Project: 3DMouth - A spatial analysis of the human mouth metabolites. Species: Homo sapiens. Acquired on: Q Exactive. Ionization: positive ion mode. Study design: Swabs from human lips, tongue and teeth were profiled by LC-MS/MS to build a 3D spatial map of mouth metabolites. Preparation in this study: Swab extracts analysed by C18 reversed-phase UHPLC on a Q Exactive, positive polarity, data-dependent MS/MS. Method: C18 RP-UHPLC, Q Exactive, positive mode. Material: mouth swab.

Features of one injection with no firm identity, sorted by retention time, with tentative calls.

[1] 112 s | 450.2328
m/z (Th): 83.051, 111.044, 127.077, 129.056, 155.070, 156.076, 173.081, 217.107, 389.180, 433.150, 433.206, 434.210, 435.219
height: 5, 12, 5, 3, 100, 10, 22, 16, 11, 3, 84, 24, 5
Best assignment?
Likely 1,4,7,14,17,20-hexaoxacyclohexacosane-8,13,21,26-tetrone, O=C1CCCCC(=O)OCCOCCOC(=O)CCCCC(=O)OCCOCCO1 (C20H32O10, [M+NH4]+). Class: Carboxylic acids and derivatives.
Candidates for C20H32O10 [M+NH4]+, with the chance of each: 1,4,7,14,17,20-hexaoxacyclohexacosane-8,13,21,26-tetrone, O=C1CCCCC(=O)OCCOCCOC(=O)CCCCC(=O)OCCOCCO1 (0.74) | other (0.26)
Annotated peaks: 83.051 C5H7O+ | 111.044 C6H7O2+ | 127.077 C7H11O2+ | 173.081 C8H13O4+ | 217.107 C10H17O5+ | 389.180 C18H29O9+ | 433.206 C20H33O10+

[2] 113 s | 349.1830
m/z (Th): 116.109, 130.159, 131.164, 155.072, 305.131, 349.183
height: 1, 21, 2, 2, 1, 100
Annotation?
Tentative composition C14H30NaO8+. This ion alone may not settle the call.

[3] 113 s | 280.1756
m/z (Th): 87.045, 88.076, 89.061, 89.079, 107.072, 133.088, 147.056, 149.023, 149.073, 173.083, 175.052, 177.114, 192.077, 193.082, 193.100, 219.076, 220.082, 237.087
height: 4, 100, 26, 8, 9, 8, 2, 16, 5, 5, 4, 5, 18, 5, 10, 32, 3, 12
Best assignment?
Tentative composition C12H26NO6+. A better scan would help confirm this.
Annotated peaks: 89.061 C4H9O2+ | 107.072 C4H11O3+ | 177.114 C8H17O4+

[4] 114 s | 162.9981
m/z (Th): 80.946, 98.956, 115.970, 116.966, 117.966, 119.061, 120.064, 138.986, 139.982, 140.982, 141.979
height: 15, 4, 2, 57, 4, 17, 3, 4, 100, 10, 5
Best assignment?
Reads as inorganic or metal-containing ion.

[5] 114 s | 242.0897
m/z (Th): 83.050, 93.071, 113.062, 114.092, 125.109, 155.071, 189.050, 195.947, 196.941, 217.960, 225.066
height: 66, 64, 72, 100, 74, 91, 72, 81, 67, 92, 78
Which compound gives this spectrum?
Composition C11H13N3NaO2+; not identified further. This ion alone may not settle the call.
Annotated peaks: 83.050 C5H7O+ | 93.071 C7H9+ | 113.062 C6H9O2+ | 225.066 C11H10N2NaO2+

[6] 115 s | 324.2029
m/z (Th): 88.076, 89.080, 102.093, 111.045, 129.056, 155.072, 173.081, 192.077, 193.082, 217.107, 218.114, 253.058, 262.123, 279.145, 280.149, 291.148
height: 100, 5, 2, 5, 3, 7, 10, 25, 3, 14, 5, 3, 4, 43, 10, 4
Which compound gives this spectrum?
Tentative composition C14H30NO7+. This ion alone may not settle the call.
Annotated peaks: 88.076 C4H10NO+ | 111.045 C6H7O2+ | 173.081 C8H13O4+ | 279.145 C12H23O7+

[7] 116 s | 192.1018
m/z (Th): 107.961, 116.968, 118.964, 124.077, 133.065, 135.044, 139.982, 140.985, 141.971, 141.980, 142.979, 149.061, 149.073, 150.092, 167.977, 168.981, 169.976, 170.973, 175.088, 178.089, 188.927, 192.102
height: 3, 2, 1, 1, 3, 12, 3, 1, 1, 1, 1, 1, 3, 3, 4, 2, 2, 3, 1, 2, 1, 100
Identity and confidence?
Tentative composition C11H14NO2+. A better scan would help confirm this.

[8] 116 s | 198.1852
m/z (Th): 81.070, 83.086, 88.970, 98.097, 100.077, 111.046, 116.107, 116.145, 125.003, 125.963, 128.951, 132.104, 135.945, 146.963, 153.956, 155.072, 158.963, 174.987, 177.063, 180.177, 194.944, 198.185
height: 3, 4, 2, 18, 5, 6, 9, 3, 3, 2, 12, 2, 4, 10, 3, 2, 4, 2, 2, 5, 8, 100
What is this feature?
C12H24NO+; most likely C12H23NO as [M+H]+. No structure assigned.
